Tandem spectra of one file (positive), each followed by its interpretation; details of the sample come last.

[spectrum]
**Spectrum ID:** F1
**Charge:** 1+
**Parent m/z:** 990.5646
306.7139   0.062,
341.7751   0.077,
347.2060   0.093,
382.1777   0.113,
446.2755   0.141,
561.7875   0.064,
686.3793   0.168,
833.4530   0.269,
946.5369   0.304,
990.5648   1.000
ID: Tentatively CC(C)CC(NC(=O)C(Cc1ccccc1)NC(=O)C1CCCN1C(=O)C1CCCN1C(=O)C(NC(=O)C(NC(=O)C(NC(=O)C1CCCN1C(=O)C(N)C(C)O)C(C)C)C(C)C)C(C)C)C(=O)O or a related isomer (C49H77N9O11, [M+Na]+). Likely class: Polypeptides. Estimated probability 0.52. RT 3.5 min.
Candidates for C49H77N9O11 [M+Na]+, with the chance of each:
CC(C)CC(NC(=O)C(Cc1ccccc1)NC(=O)C1CCCN1C(=O)C1CCCN1C(=O)C(NC(=O)C(NC(=O)C(NC(=O)C1CCCN1C(=O)C(N)C(C)O)C(C)C)C(C)C)C(C)C)C(=O)O, p=0.18
not listed, p=0.82
Peak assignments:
m/z 990.5648 C49H77N9NaO11+ (precursor)
m/z 946.5369 C47H73N9NaO10+ loss of C2H4O
m/z 833.4530 C41H62N8NaO9+

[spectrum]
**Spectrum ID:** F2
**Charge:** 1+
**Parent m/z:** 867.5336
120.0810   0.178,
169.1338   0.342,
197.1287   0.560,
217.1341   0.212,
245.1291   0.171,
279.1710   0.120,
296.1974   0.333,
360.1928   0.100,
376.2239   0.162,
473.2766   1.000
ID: Best ion formula, uncertain: C45H71N8O9+. Estimated probability 0.66. RT 3.5 min.
Peak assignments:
m/z 296.1974 C15H26N3O3+
m/z 279.1710 C15H23N2O3+
m/z 245.1291 C14H17N2O2+
m/z 217.1341 C13H17N2O+
m/z 197.1287 C10H17N2O2+
m/z 169.1338 C9H17N2O+
m/z 120.0810 C8H10N+

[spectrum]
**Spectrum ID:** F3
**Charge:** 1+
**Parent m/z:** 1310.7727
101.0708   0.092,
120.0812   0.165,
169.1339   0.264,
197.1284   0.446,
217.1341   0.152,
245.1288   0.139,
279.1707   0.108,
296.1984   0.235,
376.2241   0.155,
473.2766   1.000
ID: By mass alone: 169.1339 C9H17N2O+, 120.0812 C8H10N+, 101.0708 C4H9N2O+. RT 3.6 min.

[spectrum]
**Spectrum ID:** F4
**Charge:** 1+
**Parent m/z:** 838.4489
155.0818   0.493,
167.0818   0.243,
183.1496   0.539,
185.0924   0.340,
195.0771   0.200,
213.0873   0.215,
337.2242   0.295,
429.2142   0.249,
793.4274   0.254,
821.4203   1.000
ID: Likely formula C41H56N8O10 ([M+NH4]+, ion C41H60N9O10+). This scan alone may not settle the call. Estimated probability 0.76. RT 3.6 min.
Peak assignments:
m/z 821.4203 C41H57N8O10+ loss of NH3
m/z 793.4274 C40H57N8O9+ loss of CH3NO
m/z 337.2242 C17H29N4O3+
m/z 213.0873 C9H13N2O4+
m/z 195.0771 C9H11N2O3+
m/z 185.0924 C8H13N2O3+
m/z 183.1496 C10H19N2O+
m/z 167.0818 C8H11N2O2+
m/z 155.0818 C7H11N2O2+

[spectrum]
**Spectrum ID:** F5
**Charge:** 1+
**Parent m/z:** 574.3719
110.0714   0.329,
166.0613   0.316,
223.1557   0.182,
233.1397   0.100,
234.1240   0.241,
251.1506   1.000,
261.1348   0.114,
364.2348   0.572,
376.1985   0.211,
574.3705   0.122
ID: Likely formula C29H47N7O5 ([M+H]+, ion C29H48N7O5+). Estimated probability 0.90. RT 3.6 min.
Peak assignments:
m/z 574.3705 C29H48N7O5+ (precursor)
m/z 376.1985 C18H26N5O4+
m/z 364.2348 C18H30N5O3+
m/z 261.1348 C13H17N4O2+
m/z 251.1506 C12H19N4O2+
m/z 234.1240 C12H16N3O2+
m/z 233.1397 C12H17N4O+
m/z 223.1557 C11H19N4O+
m/z 166.0613 C7H8N3O2+
m/z 110.0714 C5H8N3+

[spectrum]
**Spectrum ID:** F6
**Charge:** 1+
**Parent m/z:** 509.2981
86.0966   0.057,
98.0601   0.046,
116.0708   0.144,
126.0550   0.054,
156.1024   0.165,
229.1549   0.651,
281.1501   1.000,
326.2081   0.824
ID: Likely formula C25H40N4O7 ([M+H]+, ion C25H41N4O7+). Likely class: Polypeptides. Estimated probability 0.89. RT 3.6 min.
Peak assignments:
m/z 326.2081 C16H28N3O4+
m/z 281.1501 C14H21N2O4+
m/z 229.1549 C11H21N2O3+
m/z 156.1024 C8H14NO2+
m/z 126.0550 C6H8NO2+
m/z 116.0708 C5H10NO2+
m/z 98.0601 C5H8NO+
m/z 86.0966 C5H12N+

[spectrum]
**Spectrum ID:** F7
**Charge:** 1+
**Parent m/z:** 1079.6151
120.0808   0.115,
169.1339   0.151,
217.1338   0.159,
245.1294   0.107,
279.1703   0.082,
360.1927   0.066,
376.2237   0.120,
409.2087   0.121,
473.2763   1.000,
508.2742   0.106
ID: By mass alone: 169.1339 C9H17N2O+, 120.0808 C8H10N+. RT 3.6 min.

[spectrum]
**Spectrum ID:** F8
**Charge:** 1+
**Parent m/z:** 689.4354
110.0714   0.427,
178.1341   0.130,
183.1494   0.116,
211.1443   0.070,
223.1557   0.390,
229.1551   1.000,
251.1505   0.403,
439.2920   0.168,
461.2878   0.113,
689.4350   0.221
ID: Tentatively CC(C)CC(NC(=O)C1CCCN1C(=O)C(CC(C)C)NC(=O)C1CCCN1C(=O)C(CC(C)C)NC(=O)C(N)Cc1cnc[nH]1)C(=O)O or a related isomer (C34H56N8O7, [M+H]+). Estimated probability 0.51. RT 3.8 min.
Candidates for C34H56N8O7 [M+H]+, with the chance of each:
CC(C)CC(NC(=O)C1CCCN1C(=O)C(CC(C)C)NC(=O)C1CCCN1C(=O)C(CC(C)C)NC(=O)C(N)Cc1cnc[nH]1)C(=O)O, p=0.19
CC(C)CC(N)C(=O)NC(Cc1cnc[nH]1)C(=O)NC(CC(C)C)C(=O)N1CCCC1C(=O)NC(CC(C)C)C(=O)N1CCCC1C(=O)O, p=0.04
not listed, p=0.77
Peak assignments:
m/z 689.4350 C34H57N8O7+ (precursor)
m/z 461.2878 C23H37N6O4+
m/z 251.1505 C12H19N4O2+
m/z 229.1551 C11H21N2O3+
m/z 223.1557 C11H19N4O+
m/z 211.1443 C11H19N2O2+
m/z 183.1494 C10H19N2O+
m/z 178.1341 C10H16N3+
m/z 110.0714 C5H8N3+

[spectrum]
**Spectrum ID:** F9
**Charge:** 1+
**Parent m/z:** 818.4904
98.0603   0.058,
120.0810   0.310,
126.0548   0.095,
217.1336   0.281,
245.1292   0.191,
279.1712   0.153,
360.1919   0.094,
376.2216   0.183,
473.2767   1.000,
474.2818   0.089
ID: By mass alone: 126.0548 C6H8NO2+, 120.0810 C8H10N+, 98.0603 C5H8NO+. RT 3.8 min.

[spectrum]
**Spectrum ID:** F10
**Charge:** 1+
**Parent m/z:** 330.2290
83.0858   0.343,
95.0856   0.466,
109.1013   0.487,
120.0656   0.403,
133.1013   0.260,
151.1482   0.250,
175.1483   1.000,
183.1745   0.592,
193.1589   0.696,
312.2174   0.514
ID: Likely formula C17H31NO5 ([M+H]+, ion C17H32NO5+). Estimated probability 0.76. RT 4.2 min.
Peak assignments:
m/z 312.2174 C17H30NO4+ loss of H2O
m/z 193.1589 C13H21O+
m/z 183.1745 C12H23O+
m/z 175.1483 C13H19+
m/z 151.1482 C11H19+
m/z 133.1013 C10H13+
m/z 120.0656 C4H10NO3+
m/z 109.1013 C8H13+
m/z 95.0856 C7H11+
m/z 83.0858 C6H11+

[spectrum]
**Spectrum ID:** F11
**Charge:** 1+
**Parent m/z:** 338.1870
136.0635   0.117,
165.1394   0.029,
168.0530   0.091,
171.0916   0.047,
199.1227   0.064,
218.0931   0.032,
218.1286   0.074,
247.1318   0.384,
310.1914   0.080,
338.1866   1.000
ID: Best ion formula, uncertain: C20H24N3O2+. Estimated probability 0.85. RT 4.2 min.
Peak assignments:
m/z 338.1866 C20H24N3O2+ (precursor)
m/z 310.1914 C19H24N3O+ loss of CO
m/z 247.1318 C13H17N3O2+•
m/z 218.1286 C12H16N3O+
m/z 218.0931 C11H12N3O2+
m/z 199.1227 C13H15N2+
m/z 171.0916 C11H11N2+
m/z 165.1394 C10H17N2+
m/z 136.0635 C7H8N2O+•

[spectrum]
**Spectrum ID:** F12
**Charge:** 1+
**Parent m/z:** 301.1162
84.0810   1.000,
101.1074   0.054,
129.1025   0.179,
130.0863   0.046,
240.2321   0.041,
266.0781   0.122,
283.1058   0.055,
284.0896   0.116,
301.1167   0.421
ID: Likely formula C9H21N2O7P ([M+H]+, ion C9H22N2O7P+). Estimated probability 0.76. RT 4.9 min.
Candidates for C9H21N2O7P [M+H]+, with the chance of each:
NCCCCC(N)C(=O)OCC(O)COP(=O)(O)O (in silico), p=0.18
not listed, p=0.82
Peak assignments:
m/z 301.1167 C9H22N2O7P+ (precursor)
m/z 284.0896 C9H19NO7P+ loss of NH3
m/z 283.1058 C9H20N2O6P+ loss of H2O
m/z 130.0863 C6H12NO2+
m/z 129.1025 C6H13N2O+
m/z 101.1074 C5H13N2+
m/z 84.0810 C5H10N+

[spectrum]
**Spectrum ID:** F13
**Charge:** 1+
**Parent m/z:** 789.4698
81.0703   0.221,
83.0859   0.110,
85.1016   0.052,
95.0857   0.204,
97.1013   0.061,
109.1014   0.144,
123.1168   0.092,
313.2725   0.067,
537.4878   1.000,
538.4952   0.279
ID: By mass alone: 123.1168 C9H15+, 109.1014 C8H13+, 97.1013 C7H13+, 95.0857 C7H11+, 85.1016 C6H13+, 83.0859 C6H11+, 81.0703 C6H9+. RT 5.5 min.

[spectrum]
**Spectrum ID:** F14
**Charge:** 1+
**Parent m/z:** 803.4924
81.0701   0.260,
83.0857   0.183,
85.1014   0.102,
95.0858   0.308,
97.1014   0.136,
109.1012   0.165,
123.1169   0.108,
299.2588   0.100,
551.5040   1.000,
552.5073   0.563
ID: By mass alone: 123.1169 C9H15+, 109.1012 C8H13+, 97.1014 C7H13+, 95.0858 C7H11+, 85.1014 C6H13+, 83.0857 C6H11+, 81.0701 C6H9+. RT 5.6 min.

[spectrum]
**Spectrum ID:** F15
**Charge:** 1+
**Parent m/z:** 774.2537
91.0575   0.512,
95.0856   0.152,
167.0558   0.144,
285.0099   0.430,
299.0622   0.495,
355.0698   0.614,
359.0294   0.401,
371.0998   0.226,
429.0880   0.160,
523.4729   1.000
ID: Reads as siloxane background ion. Estimated probability 0.95. RT 5.6 min.

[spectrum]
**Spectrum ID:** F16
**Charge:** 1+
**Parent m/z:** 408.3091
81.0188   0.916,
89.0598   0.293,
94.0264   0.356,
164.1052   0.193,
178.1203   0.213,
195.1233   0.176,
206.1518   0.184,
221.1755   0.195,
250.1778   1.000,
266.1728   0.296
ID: By mass alone: 89.0598 C4H9O2+. RT 5.7 min.

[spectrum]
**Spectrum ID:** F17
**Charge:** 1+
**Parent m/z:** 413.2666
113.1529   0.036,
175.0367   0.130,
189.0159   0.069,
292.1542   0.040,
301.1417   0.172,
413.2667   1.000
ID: Tentatively Dioctyl Phthalate, CCCCCCCCOC(=O)c1ccccc1C(=O)OCCCCCCCC or a related isomer (C24H38O4, [M+Na]+). Likely class: Benzene and substituted derivatives. Estimated probability 0.52. RT 5.9 min.
Candidates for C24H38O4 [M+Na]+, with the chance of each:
Dioctyl Phthalate, CCCCCCCCOC(=O)c1ccccc1C(=O)OCCCCCCCC, p=0.47
Diisooctyl phthalate, CC(C)CCCCCOC(=O)c1ccccc1C(=O)OCCCCCC(C)C, p=0.09
CCCCCCC(C)OC(=O)c1ccccc1C(=O)OC(C)CCCCCC, p=0.04
bis(2-methylheptyl) benzene-1,2-dicarboxylate, CCCCCC(C)COC(=O)c1ccccc1C(=O)OCC(C)CCCCC, p=0.04
not listed, p=0.36
Peak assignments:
m/z 413.2667 C24H38NaO4+ (precursor)
m/z 301.1417 C16H22NaO4+
m/z 189.0159 C8H6NaO4+
m/z 175.0367 C8H8NaO3+

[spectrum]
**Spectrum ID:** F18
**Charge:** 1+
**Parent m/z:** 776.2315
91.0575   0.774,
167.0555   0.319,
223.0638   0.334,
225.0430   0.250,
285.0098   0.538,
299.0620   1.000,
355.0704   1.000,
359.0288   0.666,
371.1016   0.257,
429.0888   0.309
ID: Reads as siloxane background ion. Estimated probability 0.95. RT 6.3 min.

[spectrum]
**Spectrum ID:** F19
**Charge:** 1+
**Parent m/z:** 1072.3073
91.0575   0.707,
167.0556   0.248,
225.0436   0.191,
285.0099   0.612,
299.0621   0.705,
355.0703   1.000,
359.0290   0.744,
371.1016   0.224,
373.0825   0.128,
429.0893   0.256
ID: Reads as siloxane background ion. Estimated probability 0.95. RT 7.5 min.

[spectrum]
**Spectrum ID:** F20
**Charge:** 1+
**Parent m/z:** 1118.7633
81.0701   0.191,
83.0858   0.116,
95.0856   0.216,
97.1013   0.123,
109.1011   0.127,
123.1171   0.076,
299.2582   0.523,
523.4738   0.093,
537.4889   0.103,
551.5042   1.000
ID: By mass alone: 123.1171 C9H15+, 109.1011 C8H13+, 97.1013 C7H13+, 95.0856 C7H11+, 83.0858 C6H11+, 81.0701 C6H9+. RT 7.7 min.

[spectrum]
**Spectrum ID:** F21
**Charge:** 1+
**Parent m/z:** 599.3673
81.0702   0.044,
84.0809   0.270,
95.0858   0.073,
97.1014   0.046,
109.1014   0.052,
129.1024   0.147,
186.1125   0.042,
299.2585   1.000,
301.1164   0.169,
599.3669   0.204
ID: Candidate ion formulas, none certain: C30H47N8O5+ (score 0.10, explains 91%). By mass alone: 129.1024 C6H13N2O+, 109.1014 C8H13+, 95.0858 C7H11+, 84.0809 C5H10N+. RT 7.7 min.

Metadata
Sample origin: Bacillus subtilis
Mass spectrometer: Q Exactive
Sample metadata: strain: ALBA01; treatment: pre-ST (never exposed to fungus)
Dataset: Bacillus-Fungus interaction IV
MassIVE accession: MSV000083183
